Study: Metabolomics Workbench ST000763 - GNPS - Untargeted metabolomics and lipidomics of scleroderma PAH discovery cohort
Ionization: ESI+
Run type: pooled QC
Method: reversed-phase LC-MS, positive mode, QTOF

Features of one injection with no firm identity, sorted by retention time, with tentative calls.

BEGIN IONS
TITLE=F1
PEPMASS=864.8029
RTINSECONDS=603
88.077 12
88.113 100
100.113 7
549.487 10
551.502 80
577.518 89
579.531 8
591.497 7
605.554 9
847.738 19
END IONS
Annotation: Ion formula C54H106NO6+; adduct and structure open. This scan alone may not settle the call.
Annotated peaks: 549.487 = C35H65O4+; 551.502 = C35H67O4+; 577.518 = C37H69O4+; 605.554 = C39H73O4+

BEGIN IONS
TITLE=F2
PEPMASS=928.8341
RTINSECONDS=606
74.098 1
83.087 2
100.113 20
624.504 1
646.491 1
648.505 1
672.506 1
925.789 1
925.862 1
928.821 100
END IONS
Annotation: Tentative composition C59H110NO6+. This scan alone may not settle the call.

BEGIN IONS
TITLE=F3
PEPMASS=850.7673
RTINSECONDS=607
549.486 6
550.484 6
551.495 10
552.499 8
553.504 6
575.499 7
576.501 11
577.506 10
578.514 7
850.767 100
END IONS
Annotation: No formula scored well. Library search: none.

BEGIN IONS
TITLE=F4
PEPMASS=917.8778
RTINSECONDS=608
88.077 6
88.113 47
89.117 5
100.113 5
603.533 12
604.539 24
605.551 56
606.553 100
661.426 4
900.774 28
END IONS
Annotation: Tentative composition C59H114NO5+. What was isolated is the M+1 isotope of that ion.

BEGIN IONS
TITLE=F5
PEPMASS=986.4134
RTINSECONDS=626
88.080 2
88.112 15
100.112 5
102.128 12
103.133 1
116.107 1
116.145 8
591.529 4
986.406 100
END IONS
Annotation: Small ions: 102.128 C6H16N+, 100.112 C6H14N+, 88.112 C5H14N+. No formula scored well. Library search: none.

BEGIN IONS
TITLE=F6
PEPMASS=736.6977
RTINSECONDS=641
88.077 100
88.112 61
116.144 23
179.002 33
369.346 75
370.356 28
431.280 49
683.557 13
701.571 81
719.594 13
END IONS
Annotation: Ion formula C50H90NO2+; adduct and structure open. This scan alone may not settle the call.

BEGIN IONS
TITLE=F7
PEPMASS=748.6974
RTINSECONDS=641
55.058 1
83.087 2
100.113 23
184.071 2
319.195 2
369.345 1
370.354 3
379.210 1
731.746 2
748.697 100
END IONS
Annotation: Tentative composition C51H90NO2+.
Annotated peaks: 83.087 = C6H11+; 748.697 = C51H90NO2+ (precursor)

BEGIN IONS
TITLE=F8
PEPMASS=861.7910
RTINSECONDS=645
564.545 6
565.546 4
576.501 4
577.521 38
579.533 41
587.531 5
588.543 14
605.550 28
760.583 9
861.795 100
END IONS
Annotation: Tentative composition C55H105O6+. This ion alone may not settle the call.
Annotated peaks: 577.521 = C37H69O4+; 579.533 = C37H71O4+; 605.550 = C39H73O4+; 861.795 = C55H105O6+ (precursor)

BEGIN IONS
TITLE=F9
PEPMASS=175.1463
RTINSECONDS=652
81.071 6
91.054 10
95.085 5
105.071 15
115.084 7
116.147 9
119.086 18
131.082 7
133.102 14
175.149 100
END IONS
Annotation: Small ions: 95.085 C7H11+, 81.071 C6H9+. No formula scored well. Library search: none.

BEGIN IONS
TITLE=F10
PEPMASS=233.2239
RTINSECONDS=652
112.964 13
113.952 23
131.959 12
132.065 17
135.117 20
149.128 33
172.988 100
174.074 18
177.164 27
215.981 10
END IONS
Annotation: No formula scored well. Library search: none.

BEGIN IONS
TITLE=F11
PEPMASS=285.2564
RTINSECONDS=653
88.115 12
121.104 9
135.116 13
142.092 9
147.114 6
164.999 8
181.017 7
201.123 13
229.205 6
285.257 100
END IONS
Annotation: Tentative composition C21H33+. This scan alone may not settle the call.

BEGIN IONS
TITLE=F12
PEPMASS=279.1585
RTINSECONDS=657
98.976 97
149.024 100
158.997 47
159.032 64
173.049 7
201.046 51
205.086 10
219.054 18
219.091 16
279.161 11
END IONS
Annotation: Likely calcium adduct ion: CaC10H27N2O4+.

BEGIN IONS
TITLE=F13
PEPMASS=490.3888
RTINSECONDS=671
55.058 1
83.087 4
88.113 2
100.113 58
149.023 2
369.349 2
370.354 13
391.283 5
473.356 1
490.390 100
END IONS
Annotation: Ion C30H52NO4+, likely [M+H]+ of C30H51NO4; structure open. This scan alone may not settle the call.
Annotated peaks: 100.113 = C6H14N+; 490.390 = C30H52NO4+ (precursor)

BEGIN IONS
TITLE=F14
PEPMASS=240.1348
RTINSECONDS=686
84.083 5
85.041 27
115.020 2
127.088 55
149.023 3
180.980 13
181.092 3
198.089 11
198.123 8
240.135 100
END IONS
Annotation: Mass differences fit C3H6 to 198.089. Small ions: 127.088 C6H11N2O+. No formula scored well. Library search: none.

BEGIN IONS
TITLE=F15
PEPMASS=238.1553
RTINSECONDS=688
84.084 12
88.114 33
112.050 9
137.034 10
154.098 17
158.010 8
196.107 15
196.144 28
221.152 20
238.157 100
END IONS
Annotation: Tentative composition C12H20N3O2+. This ion alone may not settle the call.
